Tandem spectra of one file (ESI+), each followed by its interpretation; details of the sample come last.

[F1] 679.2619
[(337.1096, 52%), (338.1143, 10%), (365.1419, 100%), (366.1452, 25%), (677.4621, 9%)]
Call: Formula candidates: C33H43O15+ 0.46. RT 524 s.

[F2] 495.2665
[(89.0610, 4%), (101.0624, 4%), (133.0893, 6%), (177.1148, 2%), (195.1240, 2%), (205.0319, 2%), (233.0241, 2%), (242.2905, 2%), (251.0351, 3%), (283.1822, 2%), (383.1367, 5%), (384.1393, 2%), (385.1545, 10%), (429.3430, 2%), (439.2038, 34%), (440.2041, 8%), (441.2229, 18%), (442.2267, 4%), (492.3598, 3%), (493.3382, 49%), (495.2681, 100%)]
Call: Tentative composition C30H40O4P+. This scan alone may not settle the call. RT 485 s.

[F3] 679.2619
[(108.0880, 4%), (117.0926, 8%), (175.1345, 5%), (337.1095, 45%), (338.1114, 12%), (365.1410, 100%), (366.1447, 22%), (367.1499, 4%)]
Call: Formula candidates: C33H43O15+ 0.45. RT 540 s.

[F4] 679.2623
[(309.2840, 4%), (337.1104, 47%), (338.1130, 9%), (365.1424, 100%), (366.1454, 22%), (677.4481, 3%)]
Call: Formula candidates: C33H43O15+ 0.42. RT 514 s.

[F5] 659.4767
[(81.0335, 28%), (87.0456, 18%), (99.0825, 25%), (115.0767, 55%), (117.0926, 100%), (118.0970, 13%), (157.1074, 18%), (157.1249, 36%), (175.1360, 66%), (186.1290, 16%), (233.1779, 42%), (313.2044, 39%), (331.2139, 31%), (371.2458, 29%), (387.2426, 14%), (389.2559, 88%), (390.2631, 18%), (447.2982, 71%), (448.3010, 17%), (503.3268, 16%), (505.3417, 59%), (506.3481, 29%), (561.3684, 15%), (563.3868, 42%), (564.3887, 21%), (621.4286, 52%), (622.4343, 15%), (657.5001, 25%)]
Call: Low-mass fragments fit 157.1249 C9H17O2+, 99.0825 C6H11O+, 87.0456 C4H7O2+. RT 532 s.

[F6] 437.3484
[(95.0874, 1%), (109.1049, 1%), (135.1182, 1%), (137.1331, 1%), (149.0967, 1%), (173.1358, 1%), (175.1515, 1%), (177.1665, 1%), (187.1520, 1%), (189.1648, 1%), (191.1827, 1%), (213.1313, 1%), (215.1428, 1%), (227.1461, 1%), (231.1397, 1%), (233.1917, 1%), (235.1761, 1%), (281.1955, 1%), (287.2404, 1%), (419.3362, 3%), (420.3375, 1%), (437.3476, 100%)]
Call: The ion is C30H45O2+. Likely class: Prenol lipids. This scan alone may not settle the call. RT 535 s.
Assigned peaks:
  95.0874 = C7H11+
  135.1182 = C10H15+
  137.1331 = C10H17+
  149.0967 = C10H13O+
  177.1665 = C13H21+
  189.1648 = C14H21+
  215.1428 = C15H19O+
  227.1461 = C16H19O+
  231.1397 = C15H19O2+
  233.1917 = C16H25O+
  287.2404 = C20H31O+
  419.3362 = C30H43O+ (loss of H2O)
  437.3476 = C30H45O2+ (precursor)
Candidates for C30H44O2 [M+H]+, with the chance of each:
  CC1CCC2(C)CCC3(C)C(=CC(=O)C4C5(C)C=CC(=O)C(C)(C)C5CCC43C)C2C1C (in silico), p=0.10
  CC1(C)CCC2(C)CCC3(C)C(=CC(=O)C4C5(C)C=CC(=O)C(C)(C)C5CCC43C)C2C1 (in silico), p=0.08
  CC1(C)CCC2(C)CCC3(C)C(C(=O)C=C4C5(C)C=CC(=O)C(C)(C)C5CCC43C)C2C1, p=0.03
  not listed, p=0.79

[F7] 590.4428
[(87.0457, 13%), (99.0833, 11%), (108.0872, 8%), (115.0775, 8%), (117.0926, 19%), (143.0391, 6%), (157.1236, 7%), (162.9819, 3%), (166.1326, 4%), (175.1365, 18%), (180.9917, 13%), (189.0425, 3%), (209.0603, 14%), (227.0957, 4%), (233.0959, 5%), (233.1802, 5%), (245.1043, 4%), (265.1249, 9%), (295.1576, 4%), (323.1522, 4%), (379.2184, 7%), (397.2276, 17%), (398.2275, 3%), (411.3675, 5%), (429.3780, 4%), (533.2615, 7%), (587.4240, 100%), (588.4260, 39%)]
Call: Low-mass fragments fit 115.0775 C6H11O2+, 87.0457 C4H7O2+. RT 504 s.

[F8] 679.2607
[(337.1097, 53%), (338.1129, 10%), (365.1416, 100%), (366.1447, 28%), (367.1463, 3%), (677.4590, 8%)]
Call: Formula candidates: C33H43O15+ 0.37; C31H44NaO15+ 0.10. RT 525 s.

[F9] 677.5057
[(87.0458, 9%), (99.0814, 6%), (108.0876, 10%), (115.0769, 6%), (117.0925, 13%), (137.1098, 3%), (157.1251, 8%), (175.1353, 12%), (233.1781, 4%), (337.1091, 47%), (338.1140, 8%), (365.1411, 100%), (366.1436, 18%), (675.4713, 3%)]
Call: Tentative composition C37H70N2NaO7+. This scan alone may not settle the call. RT 542 s.

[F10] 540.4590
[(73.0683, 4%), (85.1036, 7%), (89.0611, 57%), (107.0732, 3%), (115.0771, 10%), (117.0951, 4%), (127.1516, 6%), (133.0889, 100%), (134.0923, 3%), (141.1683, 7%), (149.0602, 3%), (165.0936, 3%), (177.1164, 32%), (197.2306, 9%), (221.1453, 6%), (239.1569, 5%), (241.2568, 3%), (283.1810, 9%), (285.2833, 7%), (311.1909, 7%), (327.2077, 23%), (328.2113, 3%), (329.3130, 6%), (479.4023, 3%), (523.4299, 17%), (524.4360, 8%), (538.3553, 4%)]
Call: Tentative composition C32H62NO5+. This scan alone may not settle the call. RT 486 s.
Assigned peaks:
  115.0771 = C6H11O2+
  285.2833 = C18H37O2+

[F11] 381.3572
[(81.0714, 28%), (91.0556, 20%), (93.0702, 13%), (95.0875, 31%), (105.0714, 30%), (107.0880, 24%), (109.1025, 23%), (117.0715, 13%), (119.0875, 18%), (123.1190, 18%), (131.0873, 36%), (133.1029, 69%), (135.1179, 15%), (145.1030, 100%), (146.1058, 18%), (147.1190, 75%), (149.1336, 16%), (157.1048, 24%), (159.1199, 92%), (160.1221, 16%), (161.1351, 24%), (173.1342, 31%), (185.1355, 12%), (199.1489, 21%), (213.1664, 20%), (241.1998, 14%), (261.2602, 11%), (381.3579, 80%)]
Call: Likely formula C28H48O2 ([M+H-2H2O]+, ion C28H45+). RT 539 s.
Assigned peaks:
  81.0714 = C6H9+
  91.0556 = C7H7+
  93.0702 = C7H9+
  95.0875 = C7H11+
  105.0714 = C8H9+
  109.1025 = C8H13+
  117.0715 = C9H9+
  119.0875 = C9H11+
  123.1190 = C9H15+
  131.0873 = C10H11+
  133.1029 = C10H13+
  135.1179 = C10H15+
  145.1030 = C11H13+
  147.1190 = C11H15+
  149.1336 = C11H17+
  161.1351 = C12H17+
  173.1342 = C13H17+
  199.1489 = C15H19+
  213.1664 = C16H21+
  261.2602 = C19H33+

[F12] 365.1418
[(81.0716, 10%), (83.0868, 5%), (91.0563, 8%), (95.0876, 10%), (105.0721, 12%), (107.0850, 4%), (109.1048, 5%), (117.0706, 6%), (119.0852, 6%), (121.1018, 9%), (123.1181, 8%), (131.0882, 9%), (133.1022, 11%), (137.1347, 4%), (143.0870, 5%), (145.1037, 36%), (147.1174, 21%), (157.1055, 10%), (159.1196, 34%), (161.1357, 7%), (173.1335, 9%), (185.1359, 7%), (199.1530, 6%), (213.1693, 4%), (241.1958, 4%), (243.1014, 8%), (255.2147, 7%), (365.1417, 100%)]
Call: Tentative composition C20H22NaO5+. This scan alone may not settle the call. RT 527 s.
Assigned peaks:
  81.0716 = C6H9+
  83.0868 = C6H11+
  91.0563 = C7H7+
  95.0876 = C7H11+
  105.0721 = C8H9+
  117.0706 = C9H9+
  121.1018 = C9H13+
  123.1181 = C9H15+
  133.1022 = C10H13+
  137.1347 = C10H17+
  143.0870 = C11H11+
  145.1037 = C11H13+
  147.1174 = C11H15+
  173.1335 = C13H17+
  365.1417 = C20H22NaO5+ (precursor)

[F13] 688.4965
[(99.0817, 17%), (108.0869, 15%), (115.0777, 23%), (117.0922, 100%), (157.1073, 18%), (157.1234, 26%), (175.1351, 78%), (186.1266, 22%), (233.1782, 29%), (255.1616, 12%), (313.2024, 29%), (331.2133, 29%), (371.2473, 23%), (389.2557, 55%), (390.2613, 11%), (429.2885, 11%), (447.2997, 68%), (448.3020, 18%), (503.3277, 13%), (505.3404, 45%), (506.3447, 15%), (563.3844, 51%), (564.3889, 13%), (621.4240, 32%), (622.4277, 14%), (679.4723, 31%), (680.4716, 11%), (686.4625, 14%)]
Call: Tentative composition C37H70NO10+. Another ion of the same compound would help confirm this. RT 541 s.
Assigned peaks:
  99.0817 = C6H11O+
  115.0777 = C6H11O2+
  117.0922 = C6H13O2+
  157.1234 = C9H17O2+
  175.1351 = C9H19O3+
  255.1616 = C14H23O4+
  313.2024 = C17H29O5+
  331.2133 = C17H31O6+
  389.2557 = C20H37O7+
  429.2885 = C23H41O7+
  447.2997 = C23H43O8+
  503.3277 = C26H47O9+
  505.3404 = C26H49O9+
  563.3844 = C29H55O10+

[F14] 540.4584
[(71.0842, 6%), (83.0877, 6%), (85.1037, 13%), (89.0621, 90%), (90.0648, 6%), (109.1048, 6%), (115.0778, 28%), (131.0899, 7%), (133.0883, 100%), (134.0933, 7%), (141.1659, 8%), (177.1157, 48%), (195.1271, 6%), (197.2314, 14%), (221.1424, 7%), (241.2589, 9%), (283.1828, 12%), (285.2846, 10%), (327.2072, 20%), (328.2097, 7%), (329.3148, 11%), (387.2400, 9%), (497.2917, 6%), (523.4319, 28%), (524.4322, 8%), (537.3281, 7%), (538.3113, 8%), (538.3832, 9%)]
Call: Neutral losses: NH3 to 523.4319. Low-mass fragments fit 141.1659 C10H21+, 115.0778 C6H11O2+, 83.0877 C6H11+, 71.0842 C5H11+. RT 487 s.

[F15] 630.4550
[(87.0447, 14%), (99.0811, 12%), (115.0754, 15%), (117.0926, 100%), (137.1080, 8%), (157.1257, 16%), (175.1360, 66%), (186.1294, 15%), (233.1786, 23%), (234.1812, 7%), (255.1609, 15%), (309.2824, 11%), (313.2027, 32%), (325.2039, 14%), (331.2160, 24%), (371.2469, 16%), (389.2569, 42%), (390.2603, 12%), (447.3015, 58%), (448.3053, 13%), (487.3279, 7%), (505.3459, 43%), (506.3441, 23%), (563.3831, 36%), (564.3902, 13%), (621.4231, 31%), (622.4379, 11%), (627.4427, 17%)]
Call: Tentative composition C32H65NNaO9+. Another ion of the same compound would help confirm this. RT 516 s.
Assigned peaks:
  87.0447 = C4H7O2+
  99.0811 = C6H11O+
  115.0754 = C6H11O2+
  117.0926 = C6H13O2+
  186.1294 = C13H16N+
  255.1609 = C14H23O4+
  309.2824 = C20H37O2+
  325.2039 = C18H29O5+
  447.3015 = C23H43O8+
  487.3279 = C24H48NaO8+

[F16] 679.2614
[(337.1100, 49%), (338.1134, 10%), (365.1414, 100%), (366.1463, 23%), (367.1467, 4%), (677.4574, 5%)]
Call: Formula candidates: C33H43O15+ 0.40. RT 520 s.

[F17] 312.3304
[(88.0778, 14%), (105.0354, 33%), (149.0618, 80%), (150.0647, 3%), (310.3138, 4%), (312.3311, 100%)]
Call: The ion is C20H42NO+. This scan alone may not settle the call. RT 534 s.

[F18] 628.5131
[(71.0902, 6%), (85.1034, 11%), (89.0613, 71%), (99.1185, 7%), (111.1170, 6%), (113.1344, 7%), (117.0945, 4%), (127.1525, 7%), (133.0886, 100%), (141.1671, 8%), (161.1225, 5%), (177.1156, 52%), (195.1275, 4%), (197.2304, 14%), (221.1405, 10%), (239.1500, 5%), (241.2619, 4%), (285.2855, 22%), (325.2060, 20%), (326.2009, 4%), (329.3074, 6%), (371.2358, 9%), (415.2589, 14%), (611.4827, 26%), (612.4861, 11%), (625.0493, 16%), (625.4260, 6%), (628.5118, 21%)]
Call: Neutral losses: NH3 to 611.4827. Low-mass fragments fit 113.1344 C8H17+, 111.1170 C8H15+, 99.1185 C7H15+, 89.0613 C4H9O2+, 85.1034 C6H13+. Possible markers: 89.0613 (polyethylene glycol unit). RT 484 s.

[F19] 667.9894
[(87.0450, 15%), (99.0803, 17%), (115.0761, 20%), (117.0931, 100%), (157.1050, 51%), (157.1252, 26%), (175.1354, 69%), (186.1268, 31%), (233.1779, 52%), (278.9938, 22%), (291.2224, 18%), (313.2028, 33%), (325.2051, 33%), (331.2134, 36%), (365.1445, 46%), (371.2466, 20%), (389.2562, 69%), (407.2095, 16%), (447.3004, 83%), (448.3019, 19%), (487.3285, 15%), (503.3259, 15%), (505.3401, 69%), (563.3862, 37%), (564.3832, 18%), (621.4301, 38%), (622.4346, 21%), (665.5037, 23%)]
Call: Low-mass fragments fit 117.0931 C6H13O2+, 87.0450 C4H7O2+. RT 531 s.

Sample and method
Source: Homo sapiens
Instrument: maXis
Study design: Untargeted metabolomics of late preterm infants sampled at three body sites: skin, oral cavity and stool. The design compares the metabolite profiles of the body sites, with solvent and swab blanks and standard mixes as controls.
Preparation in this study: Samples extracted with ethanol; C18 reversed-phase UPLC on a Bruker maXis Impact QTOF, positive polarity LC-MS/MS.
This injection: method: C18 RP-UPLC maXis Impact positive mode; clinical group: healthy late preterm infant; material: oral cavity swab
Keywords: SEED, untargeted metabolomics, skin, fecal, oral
